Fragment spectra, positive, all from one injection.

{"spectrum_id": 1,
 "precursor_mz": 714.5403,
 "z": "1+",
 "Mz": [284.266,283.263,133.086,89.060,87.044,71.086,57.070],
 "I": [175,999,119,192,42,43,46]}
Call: [M+NH4]+ of C36H72O12; probably CCCCCCCCCCCCCCCC(=O)OCCOCCOCCOCCOCCOCCOCCOCCOCCOCCO or a near isomer. Confidence 0.73. Retention time: 314 s.
Peak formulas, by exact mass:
57.070 C4H9+
71.086 C5H11+
87.044 C4H7O2+
89.060 C4H9O2+
133.086 C6H13O3+
283.263 C18H35O2+
Chance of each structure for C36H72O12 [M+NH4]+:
CCCCCCCCCCCCCCCC(=O)OCCOCCOCCOCCOCCOCCOCCOCCOCCOCCO: 0.73
something else: 0.27

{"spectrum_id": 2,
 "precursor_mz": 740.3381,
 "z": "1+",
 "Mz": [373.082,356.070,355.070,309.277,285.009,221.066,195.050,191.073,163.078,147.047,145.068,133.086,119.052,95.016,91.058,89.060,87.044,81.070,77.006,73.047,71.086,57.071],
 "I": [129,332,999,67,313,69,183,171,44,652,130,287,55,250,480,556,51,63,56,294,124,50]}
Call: Small ions: 89.060 C4H9O2+, 87.044 C4H7O2+, 81.070 C6H9+, 71.086 C5H11+, 57.071 C4H9+. No confident formula. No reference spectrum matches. Retention time: 314 s.

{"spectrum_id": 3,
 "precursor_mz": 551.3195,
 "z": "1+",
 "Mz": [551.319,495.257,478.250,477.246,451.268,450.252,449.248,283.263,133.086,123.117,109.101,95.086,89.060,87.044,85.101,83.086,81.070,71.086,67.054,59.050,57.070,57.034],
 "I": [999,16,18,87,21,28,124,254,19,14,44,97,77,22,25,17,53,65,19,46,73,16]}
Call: Ion C28H48NaO9+, likely [M+Na]+ of C28H48O9; structure open. Confidence 0.74. Retention time: 313 s.
Peak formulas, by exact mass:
57.034 C3H5O+
57.070 C4H9+
59.050 C3H7O+
67.054 C5H7+
71.086 C5H11+
81.070 C6H9+
83.086 C6H11+
85.101 C6H13+
87.044 C4H7O2+
89.060 C4H9O2+
95.086 C7H11+
109.101 C8H13+
123.117 C9H15+
133.086 C6H13O3+
283.263 C18H35O2+
449.248 C23H38NaO7+
477.246 C24H38NaO8+ (loss of C4H10O)
495.257 C24H40NaO9+ (loss of C4H8)
551.319 precursor

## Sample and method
Organism or sample type: Homo sapiens
Instrument: Q Exactive
Method: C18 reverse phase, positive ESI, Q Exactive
Extract: ethanol-water (9:1)
Time: day 7
Material: feces
